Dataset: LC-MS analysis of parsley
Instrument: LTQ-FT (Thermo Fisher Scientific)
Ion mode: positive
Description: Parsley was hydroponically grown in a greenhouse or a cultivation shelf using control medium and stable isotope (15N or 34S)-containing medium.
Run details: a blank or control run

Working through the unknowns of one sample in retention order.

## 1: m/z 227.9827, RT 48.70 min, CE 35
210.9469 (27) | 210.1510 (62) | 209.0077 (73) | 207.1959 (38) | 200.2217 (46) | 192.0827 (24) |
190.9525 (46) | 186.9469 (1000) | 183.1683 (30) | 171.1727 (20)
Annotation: Reads as inorganic or metal-containing ion. A better scan would help confirm this. Confidence 0.78.

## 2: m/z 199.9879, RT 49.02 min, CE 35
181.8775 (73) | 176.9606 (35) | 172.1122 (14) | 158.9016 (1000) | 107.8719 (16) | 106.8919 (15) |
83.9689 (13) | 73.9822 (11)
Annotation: Reads as inorganic or metal-containing ion. Confidence 0.65.

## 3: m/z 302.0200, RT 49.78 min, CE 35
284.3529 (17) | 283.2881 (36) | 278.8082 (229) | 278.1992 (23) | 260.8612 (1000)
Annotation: Reads as inorganic or metal-containing ion. Confidence 0.65.

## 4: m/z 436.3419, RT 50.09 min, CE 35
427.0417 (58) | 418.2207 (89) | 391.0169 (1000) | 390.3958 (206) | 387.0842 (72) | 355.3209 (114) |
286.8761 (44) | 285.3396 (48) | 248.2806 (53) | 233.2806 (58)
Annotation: Tentative composition C26H46NO4+. Much of the strong signal is not assigned to this ion.

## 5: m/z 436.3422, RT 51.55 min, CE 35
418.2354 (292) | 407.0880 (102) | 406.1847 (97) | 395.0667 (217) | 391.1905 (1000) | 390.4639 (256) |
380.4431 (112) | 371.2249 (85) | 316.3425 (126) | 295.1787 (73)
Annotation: Tentative composition C26H46NO4+. A better scan would help confirm this. Much of the strong signal is not assigned to this ion.

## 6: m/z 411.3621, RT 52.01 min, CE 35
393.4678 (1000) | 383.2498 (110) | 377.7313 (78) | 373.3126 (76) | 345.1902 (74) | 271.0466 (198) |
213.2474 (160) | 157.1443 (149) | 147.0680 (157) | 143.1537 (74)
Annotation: Unknown.

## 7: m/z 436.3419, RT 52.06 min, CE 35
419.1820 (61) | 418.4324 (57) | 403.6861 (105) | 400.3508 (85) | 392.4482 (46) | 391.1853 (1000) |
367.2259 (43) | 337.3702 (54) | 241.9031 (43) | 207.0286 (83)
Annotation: Tentative composition C26H46NO4+. Much of the strong signal is not assigned to this ion.

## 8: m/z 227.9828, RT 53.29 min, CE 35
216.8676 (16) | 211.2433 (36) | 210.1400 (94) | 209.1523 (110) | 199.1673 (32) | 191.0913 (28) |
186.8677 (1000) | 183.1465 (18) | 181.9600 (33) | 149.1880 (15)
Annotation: Reads as inorganic or metal-containing ion. Confidence 0.65.

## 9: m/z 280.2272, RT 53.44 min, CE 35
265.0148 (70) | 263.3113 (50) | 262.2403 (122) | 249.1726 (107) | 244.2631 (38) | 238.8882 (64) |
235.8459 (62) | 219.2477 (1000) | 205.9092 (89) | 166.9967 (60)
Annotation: Tentative composition C17H30NO2+. A better scan would help confirm this. Much of the strong signal is not assigned to this ion.

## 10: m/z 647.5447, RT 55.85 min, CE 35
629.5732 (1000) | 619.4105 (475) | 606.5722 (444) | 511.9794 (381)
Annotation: Reads as inorganic or metal-containing ion. Confidence 0.65.

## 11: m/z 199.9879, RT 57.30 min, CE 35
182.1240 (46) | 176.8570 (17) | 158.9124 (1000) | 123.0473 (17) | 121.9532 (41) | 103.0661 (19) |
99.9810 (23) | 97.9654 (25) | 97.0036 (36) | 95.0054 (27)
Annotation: Reads as inorganic or metal-containing ion. Confidence 0.65.

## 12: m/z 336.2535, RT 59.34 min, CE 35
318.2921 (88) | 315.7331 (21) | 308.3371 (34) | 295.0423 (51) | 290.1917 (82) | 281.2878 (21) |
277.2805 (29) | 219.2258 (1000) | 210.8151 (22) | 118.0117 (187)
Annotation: Tentative composition C20H34NO3+. A better scan would help confirm this. Much of the strong signal is not assigned to this ion.

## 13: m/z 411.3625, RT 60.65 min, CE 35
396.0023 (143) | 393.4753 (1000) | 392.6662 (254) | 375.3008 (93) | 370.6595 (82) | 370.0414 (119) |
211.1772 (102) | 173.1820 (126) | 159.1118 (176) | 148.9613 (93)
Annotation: Tentative composition C29H47O+. A better scan would help confirm this. Much of the strong signal is not assigned to this ion.

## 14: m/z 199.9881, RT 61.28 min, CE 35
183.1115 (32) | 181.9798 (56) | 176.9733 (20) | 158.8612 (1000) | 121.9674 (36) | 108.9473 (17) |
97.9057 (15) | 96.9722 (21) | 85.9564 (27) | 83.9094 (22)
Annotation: Reads as inorganic or metal-containing ion. Confidence 0.65.

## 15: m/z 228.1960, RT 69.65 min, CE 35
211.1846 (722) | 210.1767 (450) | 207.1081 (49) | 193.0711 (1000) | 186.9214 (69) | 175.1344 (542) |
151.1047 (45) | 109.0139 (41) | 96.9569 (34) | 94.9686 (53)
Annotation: Tentative composition C13H26NO2+. A better scan would help confirm this. Much of the strong signal is not assigned to this ion.

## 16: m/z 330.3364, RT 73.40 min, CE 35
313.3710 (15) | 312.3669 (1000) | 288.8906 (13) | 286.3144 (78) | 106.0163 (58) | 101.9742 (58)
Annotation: Tentative composition C20H44NO2+. Much of the strong signal is not assigned to this ion.

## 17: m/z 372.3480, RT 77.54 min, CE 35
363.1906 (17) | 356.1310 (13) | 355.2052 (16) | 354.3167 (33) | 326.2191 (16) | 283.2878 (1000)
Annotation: Tentative formulas, best first: C22H46NO3+ 0.44.

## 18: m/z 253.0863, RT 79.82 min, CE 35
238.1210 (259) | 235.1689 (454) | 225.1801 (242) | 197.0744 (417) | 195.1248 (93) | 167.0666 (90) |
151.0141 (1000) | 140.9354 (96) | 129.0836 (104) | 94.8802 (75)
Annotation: Tentative composition C16H13O3+. A better scan would help confirm this. Much of the strong signal is not assigned to this ion.

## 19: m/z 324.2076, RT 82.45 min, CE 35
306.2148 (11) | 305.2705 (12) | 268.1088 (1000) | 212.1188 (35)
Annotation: Tentative composition C20H26N3O+. A better scan would help confirm this. Much of the strong signal is not assigned to this ion.

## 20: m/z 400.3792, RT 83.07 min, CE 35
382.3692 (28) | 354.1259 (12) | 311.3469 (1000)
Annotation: Tentative composition C24H50NO3+. Much of the strong signal is not assigned to this ion.

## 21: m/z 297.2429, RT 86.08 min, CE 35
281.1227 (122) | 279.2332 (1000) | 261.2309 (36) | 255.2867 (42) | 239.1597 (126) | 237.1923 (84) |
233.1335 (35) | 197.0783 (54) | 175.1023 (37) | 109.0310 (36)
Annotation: Losses from the precursor: H2O to 279.2332. Tentative composition C18H33O3+.

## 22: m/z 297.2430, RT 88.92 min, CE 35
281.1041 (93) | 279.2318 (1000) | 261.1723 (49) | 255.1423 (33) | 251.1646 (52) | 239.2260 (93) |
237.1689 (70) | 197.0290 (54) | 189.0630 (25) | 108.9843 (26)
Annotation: Losses from the precursor: H2O to 279.2318. Likely formula C18H32O3 ([M+H]+, ion C18H33O3+). Confidence 0.74.

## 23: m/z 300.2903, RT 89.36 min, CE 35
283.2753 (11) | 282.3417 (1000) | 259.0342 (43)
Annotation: Tentative composition C18H38NO2+. Much of the strong signal is not assigned to this ion.

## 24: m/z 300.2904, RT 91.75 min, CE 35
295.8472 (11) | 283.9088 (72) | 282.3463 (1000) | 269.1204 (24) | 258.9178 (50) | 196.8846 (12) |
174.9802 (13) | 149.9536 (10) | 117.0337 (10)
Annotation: Tentative composition C18H38NO2+. This ion alone may not settle the call. Much of the strong signal is not assigned to this ion.

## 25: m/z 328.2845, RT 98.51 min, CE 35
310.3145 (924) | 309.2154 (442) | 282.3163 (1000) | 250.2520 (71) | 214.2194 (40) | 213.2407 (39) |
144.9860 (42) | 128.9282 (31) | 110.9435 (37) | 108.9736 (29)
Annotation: Tentative composition C19H38NO3+. Much of the strong signal is not assigned to this ion.

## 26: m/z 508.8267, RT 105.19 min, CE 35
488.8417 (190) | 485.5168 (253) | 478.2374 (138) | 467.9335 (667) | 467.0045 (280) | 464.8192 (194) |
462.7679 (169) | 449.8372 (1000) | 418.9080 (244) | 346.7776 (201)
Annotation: Reads as inorganic or metal-containing ion. Confidence 0.65.

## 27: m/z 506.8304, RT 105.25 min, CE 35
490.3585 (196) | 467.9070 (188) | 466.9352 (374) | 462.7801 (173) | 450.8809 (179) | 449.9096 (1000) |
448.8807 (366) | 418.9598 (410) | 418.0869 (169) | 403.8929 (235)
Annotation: Reads as inorganic or metal-containing ion. Confidence 0.65. The spectrum may be mixed.

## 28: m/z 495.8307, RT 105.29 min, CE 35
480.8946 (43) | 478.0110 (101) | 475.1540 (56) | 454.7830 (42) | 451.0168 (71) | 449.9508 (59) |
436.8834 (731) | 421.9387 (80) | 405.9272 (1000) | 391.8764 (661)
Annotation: Reads as inorganic or metal-containing ion. Confidence 0.65.

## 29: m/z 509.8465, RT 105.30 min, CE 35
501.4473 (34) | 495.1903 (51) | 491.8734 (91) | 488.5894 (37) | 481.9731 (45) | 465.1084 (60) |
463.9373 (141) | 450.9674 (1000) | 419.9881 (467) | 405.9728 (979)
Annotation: Reads as inorganic or metal-containing ion. Confidence 0.65.

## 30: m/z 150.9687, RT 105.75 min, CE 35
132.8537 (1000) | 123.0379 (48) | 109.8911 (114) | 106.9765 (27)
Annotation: Reads as inorganic or metal-containing ion. Confidence 0.65. The spectrum may be mixed.

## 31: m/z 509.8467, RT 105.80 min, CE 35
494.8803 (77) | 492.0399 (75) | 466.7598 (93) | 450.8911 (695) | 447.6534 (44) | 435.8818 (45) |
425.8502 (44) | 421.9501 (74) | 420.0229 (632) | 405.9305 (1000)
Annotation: Reads as inorganic or metal-containing ion. Confidence 0.65.

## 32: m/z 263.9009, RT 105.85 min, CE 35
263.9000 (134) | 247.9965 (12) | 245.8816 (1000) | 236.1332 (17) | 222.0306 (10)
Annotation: Reads as inorganic or metal-containing ion. Confidence 0.65. The spectrum may be mixed.
